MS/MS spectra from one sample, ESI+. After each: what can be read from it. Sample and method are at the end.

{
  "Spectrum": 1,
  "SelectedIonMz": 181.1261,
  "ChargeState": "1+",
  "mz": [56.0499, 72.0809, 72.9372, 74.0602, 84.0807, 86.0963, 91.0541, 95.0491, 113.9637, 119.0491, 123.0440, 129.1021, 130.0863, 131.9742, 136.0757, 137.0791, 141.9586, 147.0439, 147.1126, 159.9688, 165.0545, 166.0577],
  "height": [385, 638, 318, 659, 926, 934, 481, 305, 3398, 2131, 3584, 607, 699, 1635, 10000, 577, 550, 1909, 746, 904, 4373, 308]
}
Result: Not annotated. Retention time: 40 s.

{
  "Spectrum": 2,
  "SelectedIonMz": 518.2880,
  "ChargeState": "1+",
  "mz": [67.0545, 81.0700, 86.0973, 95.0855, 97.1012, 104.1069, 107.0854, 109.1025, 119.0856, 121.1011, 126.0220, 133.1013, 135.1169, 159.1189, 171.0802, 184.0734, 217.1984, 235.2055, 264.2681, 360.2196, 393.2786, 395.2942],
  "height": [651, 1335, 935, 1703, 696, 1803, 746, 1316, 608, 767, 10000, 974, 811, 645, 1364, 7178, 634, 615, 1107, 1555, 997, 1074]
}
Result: Low-mass fragments fit 135.1169 C10H15+, 133.1013 C10H13+, 121.1011 C9H13+, 107.0854 C8H11+, 104.1069 C5H14NO+, 95.0855 C7H11+, 86.0973 C5H12N+, 81.0700 C6H9+. Commonly read as 104.1069 (choline), though other structures fit. Retention time: 297 s.

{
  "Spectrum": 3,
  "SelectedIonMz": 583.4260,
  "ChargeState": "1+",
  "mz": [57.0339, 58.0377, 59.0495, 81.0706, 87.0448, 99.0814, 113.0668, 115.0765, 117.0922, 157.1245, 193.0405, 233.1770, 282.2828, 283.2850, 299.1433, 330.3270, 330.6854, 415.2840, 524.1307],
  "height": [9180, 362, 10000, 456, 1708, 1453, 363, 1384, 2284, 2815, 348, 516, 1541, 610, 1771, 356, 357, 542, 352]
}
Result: Low-mass fragments fit 99.0814 C6H11O+, 87.0448 C4H7O2+, 59.0495 C3H7O+, 57.0339 C3H5O+. Retention time: 365 s.

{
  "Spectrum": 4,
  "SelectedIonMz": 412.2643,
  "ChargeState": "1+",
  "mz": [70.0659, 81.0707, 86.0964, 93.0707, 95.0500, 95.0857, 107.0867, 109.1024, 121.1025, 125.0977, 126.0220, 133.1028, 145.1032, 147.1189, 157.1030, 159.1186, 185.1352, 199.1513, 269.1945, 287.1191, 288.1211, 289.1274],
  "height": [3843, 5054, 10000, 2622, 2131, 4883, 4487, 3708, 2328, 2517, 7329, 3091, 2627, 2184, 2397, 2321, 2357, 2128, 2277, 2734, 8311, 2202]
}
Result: Low-mass fragments fit 95.0857 C7H11+, 95.0500 C6H7O+, 93.0707 C7H9+, 86.0964 C5H12N+, 81.0707 C6H9+, 70.0659 C4H8N+. Commonly read as 86.0964 (leucine or isoleucine immonium), 70.0659 (proline immonium), though other structures fit. Retention time: 189 s.

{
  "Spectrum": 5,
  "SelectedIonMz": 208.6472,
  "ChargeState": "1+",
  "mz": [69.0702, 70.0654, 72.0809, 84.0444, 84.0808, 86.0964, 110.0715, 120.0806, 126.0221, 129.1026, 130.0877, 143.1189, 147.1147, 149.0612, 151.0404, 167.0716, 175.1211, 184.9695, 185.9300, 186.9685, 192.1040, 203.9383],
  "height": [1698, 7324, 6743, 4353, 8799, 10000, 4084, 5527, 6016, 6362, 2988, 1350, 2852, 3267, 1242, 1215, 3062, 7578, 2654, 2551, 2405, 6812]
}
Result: Unassigned. Retention time: 54 s.

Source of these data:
Species: Mus musculus
Mass spectrometer: Q-Exactive
Preparation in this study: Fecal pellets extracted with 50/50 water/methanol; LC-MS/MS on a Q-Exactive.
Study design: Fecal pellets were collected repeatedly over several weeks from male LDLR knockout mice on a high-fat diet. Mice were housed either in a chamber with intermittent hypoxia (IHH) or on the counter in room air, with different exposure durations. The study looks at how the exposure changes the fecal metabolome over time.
Extract: 50/50 water/methanol
Treatment: intermittent hypoxia (IHH)
Material: feces
Setting: In chamber
Genotype: LDLR knockout
Medium: high-fat diet
Dose: 4 weeks
Latitude and longitude as deposited: 32.84 N, 117.26 W
Cage: 10
Time: collection 6
Study: Mouse Fecal Metabolites
Accession: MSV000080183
